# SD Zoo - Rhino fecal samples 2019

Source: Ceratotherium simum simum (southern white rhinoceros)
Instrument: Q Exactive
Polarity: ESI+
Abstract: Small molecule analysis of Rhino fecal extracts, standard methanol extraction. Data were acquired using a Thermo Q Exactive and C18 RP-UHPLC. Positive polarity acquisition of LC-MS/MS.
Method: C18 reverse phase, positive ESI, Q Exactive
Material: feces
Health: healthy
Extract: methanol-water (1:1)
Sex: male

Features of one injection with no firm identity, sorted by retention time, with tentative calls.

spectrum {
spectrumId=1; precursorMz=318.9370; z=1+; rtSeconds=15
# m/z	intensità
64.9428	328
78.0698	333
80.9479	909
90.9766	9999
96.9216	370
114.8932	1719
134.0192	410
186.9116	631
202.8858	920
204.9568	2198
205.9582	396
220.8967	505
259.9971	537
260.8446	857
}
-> Likely inorganic or metal-containing ion. Estimated probability 0.80.

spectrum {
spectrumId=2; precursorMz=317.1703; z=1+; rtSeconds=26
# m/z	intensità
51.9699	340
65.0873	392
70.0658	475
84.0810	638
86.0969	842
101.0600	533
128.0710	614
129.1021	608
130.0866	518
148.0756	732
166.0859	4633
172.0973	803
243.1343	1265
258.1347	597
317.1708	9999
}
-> Best ion formula, uncertain: C14H25N2O6+. Estimated probability 0.86.

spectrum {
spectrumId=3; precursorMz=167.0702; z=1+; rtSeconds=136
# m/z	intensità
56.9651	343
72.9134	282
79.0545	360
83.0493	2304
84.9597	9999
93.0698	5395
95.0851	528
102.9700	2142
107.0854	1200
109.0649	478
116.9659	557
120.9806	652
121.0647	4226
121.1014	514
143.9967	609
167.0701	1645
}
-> Precursor loses CH2O2 to 121.0647, C2H2O3 to 93.0698. Ion formula C9H11O3+; adduct and structure open. Estimated probability 0.98.
Chance of each structure for C9H10O3 [M+H]+: 3-phenyllactic acid, O=C(O)C(O)Cc1ccccc1 4%; 2-(4-hydroxyphenyl)propionic acid, CC(C(=O)O)c1ccc(O)cc1 4%; 2-(4-methylphenoxy)acetic acid, Cc1ccc(OCC(=O)O)cc1 4%; something else 88%
